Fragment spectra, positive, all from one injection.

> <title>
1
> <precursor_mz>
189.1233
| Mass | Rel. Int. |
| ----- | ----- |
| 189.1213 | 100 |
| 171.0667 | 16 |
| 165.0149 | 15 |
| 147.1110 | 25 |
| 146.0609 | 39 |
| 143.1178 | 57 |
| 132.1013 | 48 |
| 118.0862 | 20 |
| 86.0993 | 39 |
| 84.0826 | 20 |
Losses from the precursor: CH2O2 to 143.1178. Peaks explained: 147.1110 C6H15N2O2+, 143.1178 C7H15N2O+, 132.1013 C6H14NO2+, 118.0862 C5H12NO2+. Ion C8H17N2O3+, likely [M+H]+ of C8H16N2O3; structure open. Elutes at 1.7 min.

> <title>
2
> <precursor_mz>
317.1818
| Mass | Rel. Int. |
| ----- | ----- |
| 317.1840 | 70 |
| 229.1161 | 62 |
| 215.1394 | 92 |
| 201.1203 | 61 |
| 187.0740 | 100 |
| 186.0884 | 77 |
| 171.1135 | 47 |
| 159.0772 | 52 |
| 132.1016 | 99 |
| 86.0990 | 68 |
Ion C13H25N4O5+, likely [M+H]+ of C13H24N4O5; structure open. This scan alone may not settle the call. Elutes at 1.8 min.

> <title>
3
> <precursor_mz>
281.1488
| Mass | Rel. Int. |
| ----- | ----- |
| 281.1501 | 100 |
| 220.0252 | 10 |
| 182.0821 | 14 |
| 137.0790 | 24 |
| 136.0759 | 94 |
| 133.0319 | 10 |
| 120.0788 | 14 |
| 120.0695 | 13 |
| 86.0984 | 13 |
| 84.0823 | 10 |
Ion C14H21N2O4+, likely [M+H]+ of C14H20N2O4; structure open. Likely class: Carboxylic acids and derivatives. Elutes at 1.8 min.
Chance of each structure for C14H20N2O4 [M+H]+: Tyrosyl-Valine, CC(C)C(NC(=O)C(N)Cc1ccc(O)cc1)C(=O)O, p=0.14; other, p=0.86

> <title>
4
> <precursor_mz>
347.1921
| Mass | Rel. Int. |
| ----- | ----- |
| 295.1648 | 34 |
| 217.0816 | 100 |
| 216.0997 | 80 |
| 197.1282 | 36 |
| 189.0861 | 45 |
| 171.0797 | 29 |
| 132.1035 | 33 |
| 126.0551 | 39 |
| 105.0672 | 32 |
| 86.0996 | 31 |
Tentative composition C14H27N4O6+. This scan alone may not settle the call. Elutes at 1.8 min.
Chance of each structure: Ser-Gln-Leu, CC(C)CC(NC(=O)C(CCC(N)=O)NC(=O)C(N)CO)C(=O)O as [M+H]+, p=0.10; Ser-Gln-Ile, CCC(C)C(NC(=O)C(CCC(N)=O)NC(=O)C(N)CO)C(=O)O as [M+H]+, p=0.04; COC(=O)C=CC(=O)NCC(NC(=O)C(N)CC(C)C)C(=O)O as [M+NH4]+, p=0.03; other, p=0.83

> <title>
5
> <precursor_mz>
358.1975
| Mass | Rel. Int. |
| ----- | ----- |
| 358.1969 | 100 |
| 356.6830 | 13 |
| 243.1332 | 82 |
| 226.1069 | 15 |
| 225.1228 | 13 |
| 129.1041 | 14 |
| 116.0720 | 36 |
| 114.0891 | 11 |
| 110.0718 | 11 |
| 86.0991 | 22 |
Ion C16H28N3O6+, likely [M+H]+ of C16H27N3O6; structure open. This scan alone may not settle the call. Elutes at 1.8 min.
Chance of each structure for C16H27N3O6 [M+H]+: NCCCCCC(=O)NC(CCC(=O)O)C(=O)N1CCCC1C(=O)O (in silico), p=0.15; other, p=0.85

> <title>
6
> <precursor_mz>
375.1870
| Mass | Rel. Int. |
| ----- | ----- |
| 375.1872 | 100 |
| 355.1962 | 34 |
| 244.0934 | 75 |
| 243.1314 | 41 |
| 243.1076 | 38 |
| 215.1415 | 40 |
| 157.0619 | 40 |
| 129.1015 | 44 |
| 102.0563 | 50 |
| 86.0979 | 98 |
Ion C15H27N4O7+, likely [M+H]+ of C15H26N4O7; structure open. This scan alone may not settle the call. Elutes at 1.8 min.

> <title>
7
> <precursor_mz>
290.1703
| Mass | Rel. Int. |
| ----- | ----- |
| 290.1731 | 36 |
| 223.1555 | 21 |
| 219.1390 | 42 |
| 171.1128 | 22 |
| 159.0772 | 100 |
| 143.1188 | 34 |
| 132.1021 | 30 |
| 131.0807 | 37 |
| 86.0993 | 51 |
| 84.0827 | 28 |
Composition C12H24N3O5+; not identified further. This scan alone may not settle the call. Elutes at 1.9 min.
Chance of each structure for C12H23N3O5 [M+H]+: Ser-Ala-Ile, CCC(C)C(NC(=O)C(C)NC(=O)C(N)CO)C(=O)O, p=0.11; Ala-Ser-Ile, CCC(C)C(NC(=O)C(CO)NC(=O)C(C)N)C(=O)O, p=0.11; Thr-Gly-Ile, CCC(C)C(NC(=O)CNC(=O)C(N)C(C)O)C(=O)O, p=0.09; Gly-Thr-Ile, CCC(C)C(NC(=O)C(NC(=O)CN)C(C)O)C(=O)O, p=0.04; other, p=0.65

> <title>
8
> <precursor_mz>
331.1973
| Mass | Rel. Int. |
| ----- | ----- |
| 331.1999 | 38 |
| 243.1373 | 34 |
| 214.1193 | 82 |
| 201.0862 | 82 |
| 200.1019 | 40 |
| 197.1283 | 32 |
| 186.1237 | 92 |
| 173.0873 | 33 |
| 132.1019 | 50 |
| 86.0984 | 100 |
Ion C14H27N4O5+, likely [M+H]+ of C14H26N4O5; structure open. This scan alone may not settle the call. Elutes at 1.9 min.

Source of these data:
Source: Mus musculus
Acquired on: maXis
Preparation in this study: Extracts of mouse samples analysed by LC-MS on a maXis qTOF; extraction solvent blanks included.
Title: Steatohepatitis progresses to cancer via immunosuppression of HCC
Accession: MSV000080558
